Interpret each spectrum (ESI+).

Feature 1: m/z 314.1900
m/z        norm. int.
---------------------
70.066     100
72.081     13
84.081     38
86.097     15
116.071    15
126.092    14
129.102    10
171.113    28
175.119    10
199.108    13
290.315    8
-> Ranked ion formulas (unconfirmed): C15H28N3O2S+, score 0.65; C23H24N+, score 0.35. The first would be C15H27N3O2S as [M+H]+. Assuming C15H28N3O2S+: fragment formulas: 171.113 C8H15N2O2+, 129.102 C6H13N2O+, 126.092 C7H12NO+, 116.071 C5H10NO2+, 86.097 C5H12N+, 84.081 C5H10N+, 72.081 C4H10N+, 70.066 C4H8N+. Elutes at 43 s.

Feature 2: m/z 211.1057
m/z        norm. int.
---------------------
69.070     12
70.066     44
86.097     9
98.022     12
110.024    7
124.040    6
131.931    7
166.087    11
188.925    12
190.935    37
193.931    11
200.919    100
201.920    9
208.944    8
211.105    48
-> Composition C8H16N2NaO3+; not identified further. This ion alone may not settle the call. Elutes at 50 s.

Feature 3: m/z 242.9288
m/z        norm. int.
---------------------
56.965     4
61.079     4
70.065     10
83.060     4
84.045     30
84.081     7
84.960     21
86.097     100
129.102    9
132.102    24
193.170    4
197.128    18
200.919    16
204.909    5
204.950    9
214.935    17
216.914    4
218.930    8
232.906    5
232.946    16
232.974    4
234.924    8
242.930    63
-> Precursor loses CO to 214.935, C2H2O to 200.919. Elutes at 84 s.

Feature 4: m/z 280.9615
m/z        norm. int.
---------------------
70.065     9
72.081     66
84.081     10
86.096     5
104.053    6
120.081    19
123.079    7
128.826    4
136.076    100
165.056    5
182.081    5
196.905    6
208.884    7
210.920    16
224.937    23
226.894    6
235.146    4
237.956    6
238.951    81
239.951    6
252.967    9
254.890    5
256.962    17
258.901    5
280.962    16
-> Precursor loses C2H2O to 238.951. Low-mass fragments fit 72.081 C4H10N+, 70.065 C4H8N+. Elutes at 68 s.

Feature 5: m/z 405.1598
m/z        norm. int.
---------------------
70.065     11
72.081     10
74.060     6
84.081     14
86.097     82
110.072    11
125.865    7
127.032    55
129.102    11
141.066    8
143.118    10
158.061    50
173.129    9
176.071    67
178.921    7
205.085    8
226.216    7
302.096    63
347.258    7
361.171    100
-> Ranked ion formulas (unconfirmed): C19H25N4O4S+, score 0.64. The first would be C19H24N4O4S as [M+H]+. Assuming C19H25N4O4S+: fragments: 361.171 C18H25N4O2S+, 302.096 C15H16N3O2S+, 176.071 C10H10NO2+, 173.129 C8H17N2O2+, 158.061 C10H8NO+, 143.118 C7H15N2O+, 141.066 C6H9N2O2+, 129.102 C6H13N2O+, 127.032 C5H7N2S+, 110.072 C5H8N3+, 86.097 C5H12N+, 84.081 C5H10N+, 74.060 C3H8NO+, 72.081 C4H10N+, 70.065 C4H8N+. Precursor loses CO2 to 361.171. Elutes at 64 s.

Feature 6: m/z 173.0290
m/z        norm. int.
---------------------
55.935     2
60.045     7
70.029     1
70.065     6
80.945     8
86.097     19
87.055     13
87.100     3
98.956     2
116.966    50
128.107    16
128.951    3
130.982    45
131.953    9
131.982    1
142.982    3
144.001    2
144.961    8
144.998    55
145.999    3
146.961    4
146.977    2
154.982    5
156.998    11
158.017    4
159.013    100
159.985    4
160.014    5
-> Reads as magnesium adduct ion (MgC4H6N4ONa+). Elutes at 48 s.

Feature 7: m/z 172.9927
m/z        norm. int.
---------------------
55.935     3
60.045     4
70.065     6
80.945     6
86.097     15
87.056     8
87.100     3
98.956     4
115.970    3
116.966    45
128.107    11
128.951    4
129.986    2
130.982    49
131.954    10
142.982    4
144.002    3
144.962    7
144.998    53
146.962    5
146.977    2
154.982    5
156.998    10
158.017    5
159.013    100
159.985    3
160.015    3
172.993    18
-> Likely inorganic or metal-containing ion. Elutes at 51 s.

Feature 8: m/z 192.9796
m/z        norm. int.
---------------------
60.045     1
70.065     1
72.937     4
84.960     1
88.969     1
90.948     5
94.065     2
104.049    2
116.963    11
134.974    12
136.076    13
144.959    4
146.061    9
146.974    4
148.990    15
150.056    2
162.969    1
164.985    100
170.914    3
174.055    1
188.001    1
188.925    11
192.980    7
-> Likely inorganic or metal-containing ion. Elutes at 32 s.

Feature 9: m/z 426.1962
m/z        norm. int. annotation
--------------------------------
70.065     14         C4H8N+
84.081     14         C5H10N+
86.096     3          C5H12N+
110.072    5          C5H8N3+
127.086    4          C6H11N2O+
129.102    12         C6H13N2O+
136.076    17         C8H10NO+
159.028    6
163.015    2
165.100    19         C7H14N2NaO+
175.119    3          C6H15N4O2+
177.792    3
211.106    2          C8H16N2NaO3+
212.065    53         C6H11N3NaO4+
249.070    3          C6H14N2NaO7+ loss of C10H15N3
256.091    45         C8H15N3NaO5+ loss of C8H14N2O2
285.919    3
382.169    22         C14H25N5NaO6+ loss of C2H4O
426.197    100        C16H29N5NaO7+ (precursor)
-> Tentative composition C16H29N5NaO7+. This ion alone may not settle the call. Elutes at 28 s.

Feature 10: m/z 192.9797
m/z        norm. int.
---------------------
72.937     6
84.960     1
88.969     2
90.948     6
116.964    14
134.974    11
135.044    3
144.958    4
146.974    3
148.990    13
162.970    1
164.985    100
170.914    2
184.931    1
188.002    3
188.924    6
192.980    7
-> Likely inorganic or metal-containing ion. Elutes at 64 s.

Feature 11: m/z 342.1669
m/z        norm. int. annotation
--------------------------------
70.066     100        C4H8N+
71.069     1
72.081     3
84.045     5          C4H6NO+
84.081     6          C5H10N+
86.097     2
101.071    1
102.055    5          C4H8NO2+
110.072    10         C5H8N3+
116.071    22         C5H10NO2+
129.103    6          C6H13N2O+
145.850    1
199.108    42         C9H15N2O3+ loss of C6H9NO3
227.103    58         C10H15N2O4+ loss of C5H9NO2
228.107    2
342.167    7          C15H24N3O6+ (precursor)
-> [M+H]+ of C15H23N3O6; probably Pro-Glu-Pro, O=C(O)CCC(NC(=O)C1CCCN1)C(=O)N1CCCC1C(=O)O or a near isomer. Class: Polypeptides. Elutes at 56 s.
Possible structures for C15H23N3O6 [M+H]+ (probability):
Pro-Glu-Pro, O=C(O)CCC(NC(=O)C1CCCN1)C(=O)N1CCCC1C(=O)O: 0.73
something else: 0.27

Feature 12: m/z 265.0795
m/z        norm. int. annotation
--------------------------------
69.038     4
70.065     10         C4H8N+ loss of C6H6NNaO5
72.081     5          C4H10N+ loss of C6H4NNaO5
84.081     9          C5H10N+ loss of C5H4NNaO5
85.076     5          C4H9N2+ loss of C6H5NaO5
86.097     7          C5H12N+ loss of C5H2NNaO5
103.864    4
120.081    22         C8H10N+ loss of C2H4NNaO5
149.033    100        C5H6N2NaO2+ loss of C5H8O3
156.885    5
168.819    5
176.016    10
265.080    91         C10H14N2NaO5+ (precursor)
-> Likely Thymidine, Cc1cn(C2CC(O)C(CO)O2)c(=O)[nH]c1=O (C10H14N2O5, [M+Na]+). Class: Pyrimidine nucleosides. Elutes at 51 s.
Possible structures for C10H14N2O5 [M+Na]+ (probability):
Thymidine, Cc1cn(C2CC(O)C(CO)O2)c(=O)[nH]c1=O: 0.71
something else: 0.29

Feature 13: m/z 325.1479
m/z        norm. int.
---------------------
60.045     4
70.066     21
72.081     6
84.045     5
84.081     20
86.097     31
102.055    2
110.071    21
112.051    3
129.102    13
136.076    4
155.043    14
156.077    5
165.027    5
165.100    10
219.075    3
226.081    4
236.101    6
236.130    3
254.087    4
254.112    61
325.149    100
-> Low-mass fragments fit 156.077 C6H10N3O2+, 136.076 C8H10NO+, 129.102 C6H13N2O+, 112.051 C4H6N3O+, 110.071 C5H8N3+, 86.097 C5H12N+, 84.081 C5H10N+, 84.045 C4H6NO+, 72.081 C4H10N+, 70.066 C4H8N+, 60.045 C2H6NO+. Often a marker: 110.071 (histidine immonium), 86.097 (leucine or isoleucine immonium), 84.081 (lysine or pipecolate immonium); isomers are possible. Elutes at 30 s.

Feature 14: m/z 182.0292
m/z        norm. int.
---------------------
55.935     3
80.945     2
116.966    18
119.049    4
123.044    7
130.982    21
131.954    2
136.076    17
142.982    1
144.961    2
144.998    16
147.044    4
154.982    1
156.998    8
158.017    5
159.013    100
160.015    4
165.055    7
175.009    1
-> Low-mass fragments fit 123.044 C7H7O2+. Elutes at 46 s.

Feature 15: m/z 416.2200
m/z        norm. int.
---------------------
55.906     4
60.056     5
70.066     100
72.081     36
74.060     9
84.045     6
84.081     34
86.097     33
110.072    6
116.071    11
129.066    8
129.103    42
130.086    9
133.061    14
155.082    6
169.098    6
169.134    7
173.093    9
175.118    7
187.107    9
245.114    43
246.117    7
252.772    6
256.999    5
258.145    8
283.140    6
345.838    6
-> Low-mass fragments fit 173.093 C7H13N2O3+, 169.134 C9H17N2O+, 169.098 C8H13N2O2+, 155.082 C7H11N2O2+, 130.086 C6H12NO2+, 129.103 C6H13N2O+, 129.066 C5H9N2O2+, 116.071 C5H10NO2+, 110.072 C5H8N3+, 86.097 C5H12N+, 84.081 C5H10N+, 84.045 C4H6NO+, 74.060 C3H8NO+, 72.081 C4H10N+, 70.066 C4H8N+. Often a marker: 86.097 (leucine or isoleucine immonium), 84.081 (lysine or pipecolate immonium), 70.066 (proline immonium); isomers are possible. Elutes at 37 s.

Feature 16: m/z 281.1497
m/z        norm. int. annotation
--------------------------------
50.963     2
55.055     4          C4H7+
70.066     5          C4H8N+
72.081     81         C4H10N+
91.054     3
97.120     2
104.107    2
118.087    3
119.050    5          C8H7O+ loss of C6H14N2O3
120.081    20         C8H10N+ loss of C6H11NO4
123.079    8
136.076    100        C8H10NO+ loss of C6H11NO3
137.080    2
150.078    3
151.048    2
182.082    11         C9H12NO3+ loss of C5H9NO
196.905    3
202.912    3
208.884    3
210.920    4
224.936    13
235.144    4          C13H19N2O2+ loss of CH2O2
238.952    48
239.952    3
252.967    10
256.963    4
258.902    4
281.149    21         C14H21N2O4+ (precursor)
-> [M+H]+ of C14H20N2O4; a weak lead is Val-Tyr, CC(C)C(N)C(=O)NC(Cc1ccc(O)cc1)C(=O)O or something close to it. Class: Carboxylic acids and derivatives. Elutes at 62 s.
Possible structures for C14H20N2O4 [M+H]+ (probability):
Val-Tyr, CC(C)C(N)C(=O)NC(Cc1ccc(O)cc1)C(=O)O: 0.21
Tyrosyl-Valine, CC(C)C(NC(=O)C(N)Cc1ccc(O)cc1)C(=O)O: 0.05
something else: 0.74

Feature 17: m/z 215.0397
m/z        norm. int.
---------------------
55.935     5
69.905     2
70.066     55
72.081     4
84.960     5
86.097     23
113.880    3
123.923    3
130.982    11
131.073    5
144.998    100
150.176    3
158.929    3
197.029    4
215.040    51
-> Unassigned. Elutes at 89 s.

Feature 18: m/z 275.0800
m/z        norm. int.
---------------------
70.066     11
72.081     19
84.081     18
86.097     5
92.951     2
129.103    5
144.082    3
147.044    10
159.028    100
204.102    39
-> Tentative composition C12H16KN2O3+. This ion alone may not settle the call. Elutes at 47 s.

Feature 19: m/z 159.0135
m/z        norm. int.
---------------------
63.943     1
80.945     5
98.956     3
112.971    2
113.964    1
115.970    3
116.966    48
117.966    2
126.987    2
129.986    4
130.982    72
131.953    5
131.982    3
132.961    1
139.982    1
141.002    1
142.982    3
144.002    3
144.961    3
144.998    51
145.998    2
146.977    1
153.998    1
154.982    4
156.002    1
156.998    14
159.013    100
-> Likely inorganic or metal-containing ion. Elutes at 64 s.

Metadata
Organism: Mus musculus
Mass spectrometer: Q Exactive
Method: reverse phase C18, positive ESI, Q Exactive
Extract: methanol-water (1:1)
Material: duodenum
Project: ABX 3D Mouse Plates 1-16
Keywords: 3DMouse
